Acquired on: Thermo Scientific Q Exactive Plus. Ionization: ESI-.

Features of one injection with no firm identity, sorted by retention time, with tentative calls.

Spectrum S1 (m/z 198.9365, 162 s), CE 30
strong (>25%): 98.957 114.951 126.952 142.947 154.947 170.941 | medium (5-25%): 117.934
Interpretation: Likely inorganic or metal-containing ion.

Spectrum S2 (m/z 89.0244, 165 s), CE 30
strong (>25%): 89.024 [C3H5O3- precursor] | medium (5-25%): 60.993 [CHO3-] | weak (<5%): 59.014 [C2H3O2-] 71.014 [C3H3O2-] 87.009
Interpretation: Likely Dihydroxyacetone, O=C(CO)CO or a close isomer (C3H6O3, [M-H]-).
Chance of each structure for C3H6O3 [M-H]-: Dihydroxyacetone, O=C(CO)CO (0.35); Lactic acid, CC(O)C(=O)O (0.15); 3-hydroxypropionic acid, O=C(O)CCO (0.07); not listed (0.43)

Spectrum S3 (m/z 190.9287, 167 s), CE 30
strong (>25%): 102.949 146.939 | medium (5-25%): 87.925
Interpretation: Likely inorganic or metal-containing ion.

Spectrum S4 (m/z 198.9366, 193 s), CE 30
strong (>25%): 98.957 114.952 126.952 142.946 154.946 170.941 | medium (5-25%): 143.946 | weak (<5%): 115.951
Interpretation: Likely inorganic or metal-containing ion.

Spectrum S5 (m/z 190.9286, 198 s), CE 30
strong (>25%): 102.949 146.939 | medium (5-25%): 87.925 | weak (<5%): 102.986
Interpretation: Likely inorganic or metal-containing ion.

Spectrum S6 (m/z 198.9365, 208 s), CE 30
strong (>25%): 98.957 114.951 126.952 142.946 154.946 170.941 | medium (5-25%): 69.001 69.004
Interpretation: Likely inorganic or metal-containing ion.

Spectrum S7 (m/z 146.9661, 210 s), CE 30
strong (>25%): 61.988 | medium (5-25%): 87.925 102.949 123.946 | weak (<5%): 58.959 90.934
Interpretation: Likely inorganic or metal-containing ion. A better scan would help confirm this. The spectrum may be mixed.

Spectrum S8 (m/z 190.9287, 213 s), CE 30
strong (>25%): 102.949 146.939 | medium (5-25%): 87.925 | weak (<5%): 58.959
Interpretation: Likely inorganic or metal-containing ion.

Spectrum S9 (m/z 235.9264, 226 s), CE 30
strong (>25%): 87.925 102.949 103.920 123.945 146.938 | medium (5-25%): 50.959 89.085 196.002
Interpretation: Likely inorganic or metal-containing ion.

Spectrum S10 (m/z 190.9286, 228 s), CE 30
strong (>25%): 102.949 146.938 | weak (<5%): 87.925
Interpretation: Likely inorganic or metal-containing ion.

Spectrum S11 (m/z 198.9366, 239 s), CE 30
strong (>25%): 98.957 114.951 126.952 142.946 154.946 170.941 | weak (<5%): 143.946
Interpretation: Likely inorganic or metal-containing ion.

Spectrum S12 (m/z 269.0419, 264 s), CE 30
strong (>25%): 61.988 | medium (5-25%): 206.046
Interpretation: Ion formula probably C10H9N2O7-.

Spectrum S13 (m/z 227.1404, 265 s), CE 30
strong (>25%): 114.056 [C5H8NO2-] 227.140 [C11H19N2O3- precursor] | medium (5-25%): 183.114 [C9H15N2O2-] | weak (<5%): 82.066 [C5H8N-] 96.045 [C5H6NO-] 112.077 [C6H10NO-] 183.150 [C10H19N2O-]
Interpretation: Likely Leucylproline, CC(C)CC(N)C(=O)N1CCCC1C(=O)O or a close isomer (C11H20N2O3, [M-H]-).
Chance of each structure for C11H20N2O3 [M-H]-: Leucylproline, CC(C)CC(N)C(=O)N1CCCC1C(=O)O (0.75); H-Ile-Pro-OH, CCC(C)C(N)C(=O)N1CCCC1C(=O)O (0.08); not listed (0.17)

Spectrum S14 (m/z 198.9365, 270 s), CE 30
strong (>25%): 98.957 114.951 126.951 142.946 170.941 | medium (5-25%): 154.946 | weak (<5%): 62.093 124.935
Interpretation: Likely inorganic or metal-containing ion.

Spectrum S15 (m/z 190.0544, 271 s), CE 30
strong (>25%): 102.949 142.051 [C6H8NO3-] 146.938 148.044 [C5H10NO2S-] 190.054 [C7H12NO3S- precursor] | medium (5-25%): 84.045 [C4H6NO-] 98.061 [C5H8NO-] 111.009 [C5H3O3-] 112.040 [C5H6NO2-] 120.045 [C7H6NO-]
Interpretation: The ion is C7H12NO3S-. Likely class: Carboxylic acids and derivatives.

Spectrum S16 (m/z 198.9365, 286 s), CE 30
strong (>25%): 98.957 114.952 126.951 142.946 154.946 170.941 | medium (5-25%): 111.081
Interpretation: Likely inorganic or metal-containing ion.

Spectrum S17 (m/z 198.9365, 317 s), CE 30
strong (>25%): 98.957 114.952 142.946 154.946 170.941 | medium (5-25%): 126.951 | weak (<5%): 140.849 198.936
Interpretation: Likely inorganic or metal-containing ion.

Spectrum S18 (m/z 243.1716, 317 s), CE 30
strong (>25%): 163.040 199.182 [C11H23N2O-] 243.171 [C12H23N2O3- precursor] | medium (5-25%): 119.050 [C8H7O-] 130.087 [C6H12NO2-] | weak (<5%): 59.014 [C2H3O2-] 162.057 164.044 206.046 207.049
Interpretation: Likely formula C12H24N2O3 ([M-H]-, ion C12H23N2O3-). Likely class: Carboxylic acids and derivatives.
Chance of each structure for C12H24N2O3 [M-H]-: H-Leu-Ile-OH, CCC(C)C(NC(=O)C(N)CC(C)C)C(=O)O (0.10); Isoleucylisoleucine, CCC(C)C(N)C(=O)NC(C(=O)O)C(C)CC (0.06); H-Ile-Leu-OH, CCC(C)C(N)C(=O)NC(CC(C)C)C(=O)O (0.05); Leucylleucine, CC(C)CC(N)C(=O)NC(CC(C)C)C(=O)O (0.04); not listed (0.75)

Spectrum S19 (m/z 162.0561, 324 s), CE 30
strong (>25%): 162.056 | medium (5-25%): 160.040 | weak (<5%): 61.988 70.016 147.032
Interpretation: The ion is C9H8NO2-.

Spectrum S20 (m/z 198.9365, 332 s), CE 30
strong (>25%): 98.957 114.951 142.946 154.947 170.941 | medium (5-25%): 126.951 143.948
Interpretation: Likely inorganic or metal-containing ion.

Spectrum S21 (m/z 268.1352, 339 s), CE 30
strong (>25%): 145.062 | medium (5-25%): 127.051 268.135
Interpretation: No confident formula. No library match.

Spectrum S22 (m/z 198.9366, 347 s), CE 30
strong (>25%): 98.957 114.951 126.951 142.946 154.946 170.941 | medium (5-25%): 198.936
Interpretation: Likely inorganic or metal-containing ion.

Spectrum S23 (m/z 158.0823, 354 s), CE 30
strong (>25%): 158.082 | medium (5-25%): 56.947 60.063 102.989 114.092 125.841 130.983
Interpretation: Likely formula C7H13NO3 ([M-H]-, ion C7H12NO3-).

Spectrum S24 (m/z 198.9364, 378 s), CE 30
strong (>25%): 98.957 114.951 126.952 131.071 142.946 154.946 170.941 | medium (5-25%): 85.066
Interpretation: Likely inorganic or metal-containing ion.

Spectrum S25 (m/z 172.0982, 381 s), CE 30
strong (>25%): 130.087 [C6H12NO2-] | medium (5-25%): 172.098 [C8H14NO3- precursor] | weak (<5%): 116.051
Interpretation: [M-H]- of C8H15NO3; a weak lead is N-acetyl-l-leucine, CC(=O)NC(CC(C)C)C(=O)O or something close to it. Likely class: Carboxylic acids and derivatives.
Chance of each structure for C8H15NO3 [M-H]-: N-acetyl-l-leucine, CC(=O)NC(CC(C)C)C(=O)O (0.52); N-Acetyl-allo-isoleucine, CCC(C)C(NC(C)=O)C(=O)O (0.19); not listed (0.29)

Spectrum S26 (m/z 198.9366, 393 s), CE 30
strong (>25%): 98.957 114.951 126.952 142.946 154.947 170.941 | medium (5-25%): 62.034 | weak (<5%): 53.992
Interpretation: Likely inorganic or metal-containing ion.

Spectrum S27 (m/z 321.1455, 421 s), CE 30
strong (>25%): 96.960 136.077 [C8H10NO-] 259.144 [C15H19N2O2-] | medium (5-25%): 124.077 [C7H10NO-] 137.060 [C8H9O2-] 138.056 [C7H8NO2-] 138.092 [C8H12NO-] 184.061 [C8H10NO4-] | weak (<5%): 112.040 [C5H6NO2-] 321.141
Interpretation: Likely formula C16H22N2O5 ([M-H]-, ion C16H21N2O5-).

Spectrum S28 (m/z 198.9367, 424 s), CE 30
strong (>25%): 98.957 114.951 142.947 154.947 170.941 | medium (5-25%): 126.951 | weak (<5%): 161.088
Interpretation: Likely inorganic or metal-containing ion.

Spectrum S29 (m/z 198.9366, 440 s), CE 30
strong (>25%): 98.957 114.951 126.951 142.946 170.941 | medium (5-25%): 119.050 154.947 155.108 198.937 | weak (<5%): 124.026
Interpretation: Likely inorganic or metal-containing ion.

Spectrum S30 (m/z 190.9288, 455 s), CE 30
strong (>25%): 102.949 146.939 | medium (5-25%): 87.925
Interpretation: Likely inorganic or metal-containing ion.

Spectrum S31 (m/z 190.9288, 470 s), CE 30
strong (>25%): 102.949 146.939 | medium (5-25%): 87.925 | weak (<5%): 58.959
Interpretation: Likely inorganic or metal-containing ion.

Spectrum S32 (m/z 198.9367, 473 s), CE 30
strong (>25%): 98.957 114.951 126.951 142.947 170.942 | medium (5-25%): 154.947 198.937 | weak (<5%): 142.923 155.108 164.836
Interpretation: Likely inorganic or metal-containing ion.

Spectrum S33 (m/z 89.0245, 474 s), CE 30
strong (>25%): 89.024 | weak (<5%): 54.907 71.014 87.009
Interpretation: Likely formula C3H6O3 ([M-H]-, ion C3H5O3-).

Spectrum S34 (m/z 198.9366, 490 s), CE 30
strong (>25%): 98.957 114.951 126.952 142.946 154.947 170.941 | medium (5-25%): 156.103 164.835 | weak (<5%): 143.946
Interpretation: Likely inorganic or metal-containing ion.
